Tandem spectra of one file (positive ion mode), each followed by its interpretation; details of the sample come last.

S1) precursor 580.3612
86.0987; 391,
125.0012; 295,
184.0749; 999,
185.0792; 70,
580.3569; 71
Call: Ion C28H55NO9P+, likely [M+H]+ of C28H54NO9P; structure open. Class: Glycerophospholipids. Retention time: 25 s.
Peak formulas, by exact mass: m/z 125.0012 C2H6O4P+; m/z 580.3569 precursor

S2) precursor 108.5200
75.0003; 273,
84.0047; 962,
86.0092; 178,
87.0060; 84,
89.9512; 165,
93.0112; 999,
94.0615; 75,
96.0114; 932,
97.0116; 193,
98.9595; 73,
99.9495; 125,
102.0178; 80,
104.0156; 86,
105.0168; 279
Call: Unknown. Retention time: 28 s.

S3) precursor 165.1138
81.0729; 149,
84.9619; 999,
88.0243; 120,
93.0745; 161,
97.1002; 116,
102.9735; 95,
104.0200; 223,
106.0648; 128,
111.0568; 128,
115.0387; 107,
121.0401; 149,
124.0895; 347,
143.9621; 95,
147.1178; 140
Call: Fragments with one fitting formula: 97.1002 C7H13+. Retention time: 24 s.

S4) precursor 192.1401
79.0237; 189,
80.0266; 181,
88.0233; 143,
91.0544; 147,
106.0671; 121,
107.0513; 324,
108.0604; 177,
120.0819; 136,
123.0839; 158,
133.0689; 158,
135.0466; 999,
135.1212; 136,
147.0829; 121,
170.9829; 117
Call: Mass differences fit C2H7N to 147.0829. Fragments with one fitting formula: 91.0544 C7H7+. Retention time: 19 s.

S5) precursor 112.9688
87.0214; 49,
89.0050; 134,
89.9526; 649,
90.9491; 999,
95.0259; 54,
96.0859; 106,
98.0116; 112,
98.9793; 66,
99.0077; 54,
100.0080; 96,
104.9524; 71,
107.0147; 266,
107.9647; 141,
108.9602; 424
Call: Likely inorganic or metal-containing ion. Retention time: 29 s.

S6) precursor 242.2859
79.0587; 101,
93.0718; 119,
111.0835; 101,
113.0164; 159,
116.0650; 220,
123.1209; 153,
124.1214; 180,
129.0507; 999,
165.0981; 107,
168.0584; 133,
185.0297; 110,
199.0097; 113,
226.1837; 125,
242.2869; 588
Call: Unknown. Retention time: 26 s.

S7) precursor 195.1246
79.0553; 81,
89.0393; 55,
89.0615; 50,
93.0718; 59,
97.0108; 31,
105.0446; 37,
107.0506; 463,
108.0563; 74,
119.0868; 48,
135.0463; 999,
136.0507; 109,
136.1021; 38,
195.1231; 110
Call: Unknown. Retention time: 17 s.

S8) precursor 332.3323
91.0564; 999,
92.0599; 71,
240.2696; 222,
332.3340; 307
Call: Tentative composition C23H42N+. A better scan would help confirm this. Some main peaks are unassigned, so the spectrum may be mixed. Retention time: 23 s.

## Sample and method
Listed for the study as a whole: Mus musculus, Trypanosoma cruzi
Mass spectrometer: maXis
Project: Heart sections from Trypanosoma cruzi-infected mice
